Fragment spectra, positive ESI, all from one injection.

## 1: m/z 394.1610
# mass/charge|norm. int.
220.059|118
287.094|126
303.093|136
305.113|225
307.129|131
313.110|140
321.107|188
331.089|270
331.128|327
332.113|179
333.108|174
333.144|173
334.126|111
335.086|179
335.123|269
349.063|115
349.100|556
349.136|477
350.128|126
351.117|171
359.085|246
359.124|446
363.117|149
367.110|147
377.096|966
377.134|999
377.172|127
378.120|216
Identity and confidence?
Neutral losses: NH3 to 377.134, CH5N to 363.117, H2O + NH3 to 359.124, C3H9N to 335.086. It comes off at 60 s.

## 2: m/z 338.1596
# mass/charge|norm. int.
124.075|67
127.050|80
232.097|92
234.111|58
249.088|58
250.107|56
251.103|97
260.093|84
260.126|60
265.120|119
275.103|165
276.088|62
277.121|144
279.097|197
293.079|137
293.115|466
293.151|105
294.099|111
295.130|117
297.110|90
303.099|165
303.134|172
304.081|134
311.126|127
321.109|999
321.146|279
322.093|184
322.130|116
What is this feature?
Likely metal adduct ion. It comes off at 56 s.

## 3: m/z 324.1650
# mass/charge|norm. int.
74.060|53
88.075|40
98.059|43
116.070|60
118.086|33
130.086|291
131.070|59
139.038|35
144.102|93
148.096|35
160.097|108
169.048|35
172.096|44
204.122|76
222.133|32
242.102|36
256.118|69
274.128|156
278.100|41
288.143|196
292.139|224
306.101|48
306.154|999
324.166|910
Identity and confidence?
Likely formula C13H25NO8 ([M+H]+, ion C13H26NO8+). It comes off at 51 s.
Annotated peaks: 324.166 C13H26NO8+ precursor; 306.154 C13H24NO7+ (H2O lost); 292.139 C12H22NO7+ (CH4O lost); 288.143 C13H22NO6+ (2 H2O lost); 274.128 C12H20NO6+ (CH6O2 lost); 204.122 C9H18NO4+; 172.096 C8H14NO3+; 160.097 C7H14NO3+; 144.102 C7H14NO2+; 131.070 C6H11O3+; 130.086 C6H12NO2+; 116.070 C5H10NO2+; 98.059 C5H8NO+; 88.075 C4H10NO+; 74.060 C3H8NO+

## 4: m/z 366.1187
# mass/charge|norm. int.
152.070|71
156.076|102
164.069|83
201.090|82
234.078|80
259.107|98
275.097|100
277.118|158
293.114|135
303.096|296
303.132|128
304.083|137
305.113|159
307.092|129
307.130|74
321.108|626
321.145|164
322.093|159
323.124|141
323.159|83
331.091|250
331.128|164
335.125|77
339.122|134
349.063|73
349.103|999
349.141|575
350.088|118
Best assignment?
Low-mass fragments fit 156.076 C6H10N3O2+, 152.070 C8H10NO2+. It comes off at 58 s.

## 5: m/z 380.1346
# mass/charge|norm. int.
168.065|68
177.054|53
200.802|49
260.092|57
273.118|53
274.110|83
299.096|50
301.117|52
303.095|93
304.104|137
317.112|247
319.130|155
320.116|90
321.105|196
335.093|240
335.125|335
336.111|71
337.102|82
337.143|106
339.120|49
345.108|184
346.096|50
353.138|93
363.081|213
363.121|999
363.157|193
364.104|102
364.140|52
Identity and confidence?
Likely metal adduct ion. It comes off at 54 s.

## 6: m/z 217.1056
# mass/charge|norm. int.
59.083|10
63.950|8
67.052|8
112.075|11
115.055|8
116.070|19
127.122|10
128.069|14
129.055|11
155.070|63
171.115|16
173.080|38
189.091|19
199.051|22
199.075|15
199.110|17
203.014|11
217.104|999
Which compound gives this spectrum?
Best ion formula, uncertain: C9H14N4NaO+. This spectrum alone may not be enough to confirm it. It comes off at 50 s.

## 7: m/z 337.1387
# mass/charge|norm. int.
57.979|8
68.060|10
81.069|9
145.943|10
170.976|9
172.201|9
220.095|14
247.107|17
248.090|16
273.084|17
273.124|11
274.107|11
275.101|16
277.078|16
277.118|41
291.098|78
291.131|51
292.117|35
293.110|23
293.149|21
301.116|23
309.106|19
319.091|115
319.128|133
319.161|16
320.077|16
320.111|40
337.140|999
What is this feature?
Best ion formula, uncertain: C16H21N2O6+. It comes off at 53 s.

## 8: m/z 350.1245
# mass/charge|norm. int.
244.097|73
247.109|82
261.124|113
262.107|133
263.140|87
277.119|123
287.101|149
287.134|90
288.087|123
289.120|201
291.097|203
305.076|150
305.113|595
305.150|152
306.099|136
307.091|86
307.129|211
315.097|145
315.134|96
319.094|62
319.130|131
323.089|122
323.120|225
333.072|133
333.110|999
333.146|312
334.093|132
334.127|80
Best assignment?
Likely metal adduct ion. It comes off at 57 s.

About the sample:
Source given for the study: environmental samples
Acquired on: Q Exactive
Setting: California Current Ecosystem, deep water (>500 m)
Material: deep seawater dissolved organic matter
Study: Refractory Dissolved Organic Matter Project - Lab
Keywords: dissolved organic matter
